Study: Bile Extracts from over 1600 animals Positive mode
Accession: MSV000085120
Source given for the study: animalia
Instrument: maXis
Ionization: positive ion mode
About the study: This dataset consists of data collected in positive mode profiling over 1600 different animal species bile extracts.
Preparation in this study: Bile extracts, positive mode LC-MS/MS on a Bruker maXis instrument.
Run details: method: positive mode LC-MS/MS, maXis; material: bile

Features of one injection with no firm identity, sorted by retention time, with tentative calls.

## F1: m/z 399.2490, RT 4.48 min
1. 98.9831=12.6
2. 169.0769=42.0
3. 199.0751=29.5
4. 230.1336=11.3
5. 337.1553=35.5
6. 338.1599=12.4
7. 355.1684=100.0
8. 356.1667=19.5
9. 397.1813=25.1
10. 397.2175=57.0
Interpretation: Ion formula probably C18H40O7P+. Some main peaks are unassigned, so the spectrum may be mixed.

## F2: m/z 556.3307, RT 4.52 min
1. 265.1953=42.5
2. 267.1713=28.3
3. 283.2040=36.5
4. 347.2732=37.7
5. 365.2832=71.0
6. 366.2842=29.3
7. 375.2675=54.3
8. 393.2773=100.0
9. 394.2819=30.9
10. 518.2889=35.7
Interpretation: Ion formula probably C29H50NO7S+. A better scan would help confirm this.
Peaks: 393.2773: C27H37O2+; 283.2040: C20H27O+; 267.1713: C19H23O+; 265.1953: C20H25+

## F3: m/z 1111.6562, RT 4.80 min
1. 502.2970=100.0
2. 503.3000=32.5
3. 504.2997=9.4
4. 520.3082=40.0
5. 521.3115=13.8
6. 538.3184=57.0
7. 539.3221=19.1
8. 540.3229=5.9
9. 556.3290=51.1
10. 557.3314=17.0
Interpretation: Ion formula probably C58H99N2O14S2+. Some main peaks are unassigned, so the spectrum may be mixed.

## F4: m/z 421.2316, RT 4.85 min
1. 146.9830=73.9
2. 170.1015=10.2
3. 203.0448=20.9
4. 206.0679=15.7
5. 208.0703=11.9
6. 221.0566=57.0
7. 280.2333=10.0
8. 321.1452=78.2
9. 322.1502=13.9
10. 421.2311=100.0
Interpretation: Composition C18H39NaO7P+; not identified further.
Peaks: 421.2311: C18H39NaO7P+ precursor; 146.9830: C4H4O4P+

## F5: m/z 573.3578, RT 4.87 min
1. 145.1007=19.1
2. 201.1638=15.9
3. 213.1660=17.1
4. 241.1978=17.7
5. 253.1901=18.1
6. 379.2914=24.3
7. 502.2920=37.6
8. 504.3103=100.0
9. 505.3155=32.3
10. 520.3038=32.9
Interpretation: C29H53N2O7S+; most likely C29H49NO7S as [M+NH4]+. No structure assigned.
Peaks: 520.3038: C29H46NO5S+; 253.1901: C14H25N2O2+; 241.1978: C15H29S+; 213.1660: C13H25S+; 201.1638: C15H21+; 145.1007: C11H13+
Candidates for C29H49NO7S [M+NH4]+, with the chance of each: CC(=CCCC(C)C1CCC2C3C(O)CC4CC(O)CCC4(C)C3CC(O)C12C)C(=O)NCCS(=O)(=O)O (in silico) (11%); not listed (89%)

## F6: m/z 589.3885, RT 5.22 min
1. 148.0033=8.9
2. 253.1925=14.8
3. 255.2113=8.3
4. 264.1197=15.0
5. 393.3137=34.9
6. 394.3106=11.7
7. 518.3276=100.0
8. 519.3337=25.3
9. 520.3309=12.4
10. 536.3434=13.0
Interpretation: C30H57N2O7S+; most likely C30H53NO7S as [M+NH4]+. No structure assigned. Class: Steroids and steroid derivatives.
Peaks: 518.3276: C30H48NO4S+; 253.1925: C19H25+
Candidates for C30H53NO7S [M+NH4]+, with the chance of each: CCC1C2CC(O)CCC2(C)C2CC(O)C3(C)C(C(C)CC(C)C(=O)NCCS(=O)(=O)O)CCC3C2C1(C)O (11%); CC(CCC(C)C1CCC2C3C(O)CC4CC(O)CCC4(C)C3CC(O)C12C)C(C)C(=O)NCCS(=O)(=O)O (in silico) (5%); not listed (84%)

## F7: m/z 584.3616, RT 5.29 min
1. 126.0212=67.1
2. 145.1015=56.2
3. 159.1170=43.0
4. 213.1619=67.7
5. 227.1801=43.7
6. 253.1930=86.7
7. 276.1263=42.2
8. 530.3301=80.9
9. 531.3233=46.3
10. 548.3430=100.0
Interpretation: Composition C31H54NO7S+; not identified further.
Peaks: 530.3301: C31H48NO4S+; 276.1263: C12H22NO4S+; 253.1930: C19H25+; 213.1619: C16H21+; 159.1170: C12H15+; 145.1015: C11H13+; 126.0212: C2H8NO3S+
Candidates for C31H53NO7S [M+H]+, with the chance of each: CC(C)C(C=CC(C)C1CCC2C3C(O)CC4CC(O)CCC4(C)C3CC(O)C12C)CC(=O)NCCS(=O)(=O)O (in silico) (12%); not listed (88%)

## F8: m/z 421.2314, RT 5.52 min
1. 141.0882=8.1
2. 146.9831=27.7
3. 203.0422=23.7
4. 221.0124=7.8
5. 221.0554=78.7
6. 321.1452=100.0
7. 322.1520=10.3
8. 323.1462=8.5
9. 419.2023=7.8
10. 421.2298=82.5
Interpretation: Composition C18H39NaO7P+; not identified further.

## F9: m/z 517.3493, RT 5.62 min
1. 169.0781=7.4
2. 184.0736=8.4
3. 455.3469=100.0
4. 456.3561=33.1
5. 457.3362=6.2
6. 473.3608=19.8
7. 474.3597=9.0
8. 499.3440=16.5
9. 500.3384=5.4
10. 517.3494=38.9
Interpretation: C29H50NaO6+; most likely C29H50O6 as [M+Na]+. No structure assigned. A better scan would help confirm this.
Peaks: 517.3494: C29H50NaO6+ precursor; 473.3608: C28H50NaO4+; 455.3469: C28H48NaO3+

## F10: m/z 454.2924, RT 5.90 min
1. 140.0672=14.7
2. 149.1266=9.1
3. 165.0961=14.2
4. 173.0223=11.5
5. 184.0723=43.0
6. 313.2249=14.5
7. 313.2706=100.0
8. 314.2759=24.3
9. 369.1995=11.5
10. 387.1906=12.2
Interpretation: Ion formula probably C21H45NO7P+.
Peaks: 369.1995: C16H34O7P+; 313.2706: C19H37O3+; 184.0723: C5H15NO4P+

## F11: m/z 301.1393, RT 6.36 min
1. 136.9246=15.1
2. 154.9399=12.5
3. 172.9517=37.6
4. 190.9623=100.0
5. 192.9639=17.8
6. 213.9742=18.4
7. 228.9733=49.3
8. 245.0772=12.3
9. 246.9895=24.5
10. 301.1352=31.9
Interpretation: Ion formula probably C16H22NaO4+. This ion alone may not settle the call. Some main peaks are unassigned, so the spectrum may be mixed.

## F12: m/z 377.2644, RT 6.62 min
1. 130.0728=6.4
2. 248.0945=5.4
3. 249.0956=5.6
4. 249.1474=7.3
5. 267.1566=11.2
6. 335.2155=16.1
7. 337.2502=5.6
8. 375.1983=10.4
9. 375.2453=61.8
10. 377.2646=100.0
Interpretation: Ion formula probably C23H37O4+. A better scan would help confirm this.

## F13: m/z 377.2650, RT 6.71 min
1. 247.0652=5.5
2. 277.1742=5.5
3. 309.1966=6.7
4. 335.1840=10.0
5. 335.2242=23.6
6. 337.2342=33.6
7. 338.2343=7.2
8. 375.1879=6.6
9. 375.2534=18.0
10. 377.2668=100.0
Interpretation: Ion formula probably C23H37O4+. A better scan would help confirm this.

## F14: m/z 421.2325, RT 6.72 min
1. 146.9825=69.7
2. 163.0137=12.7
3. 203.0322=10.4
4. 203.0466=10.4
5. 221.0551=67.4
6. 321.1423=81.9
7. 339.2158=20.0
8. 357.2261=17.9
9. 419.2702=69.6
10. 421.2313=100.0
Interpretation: Tentatively Tri(butoxyethyl)phosphate, CCCCOCCOP(=O)(OCCOCCCC)OCCOCCCC (C18H39O7P, [M+Na]+). Class: Organic phosphoric acids and derivatives.
Peaks: 421.2313: C18H39NaO7P+ precursor; 321.1423: C12H27NaO6P+
Candidates for C18H39O7P [M+Na]+, with the chance of each: Tri(butoxyethyl)phosphate, CCCCOCCOP(=O)(OCCOCCCC)OCCOCCCC (55%); tris[2-(2-methylpropoxy)ethyl] phosphate, CC(C)COCCOP(=O)(OCCOCC(C)C)OCCOCC(C)C (12%); tris[2-[(2-methylpropan-2-yl)oxy]ethyl] phosphate, CC(C)(C)OCCOP(=O)(OCCOC(C)(C)C)OCCOC(C)(C)C (7%); not listed (26%)

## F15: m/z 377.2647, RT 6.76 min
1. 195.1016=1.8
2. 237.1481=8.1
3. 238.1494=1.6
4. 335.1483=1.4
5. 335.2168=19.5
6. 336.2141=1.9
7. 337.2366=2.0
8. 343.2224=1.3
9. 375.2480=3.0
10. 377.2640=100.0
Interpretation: Ion formula probably C21H38NaO4+.
Peaks: 377.2640: C21H38NaO4+ precursor; 335.2168: C18H32NaO4+; 237.1481: C14H21O3+; 195.1016: C11H15O3+
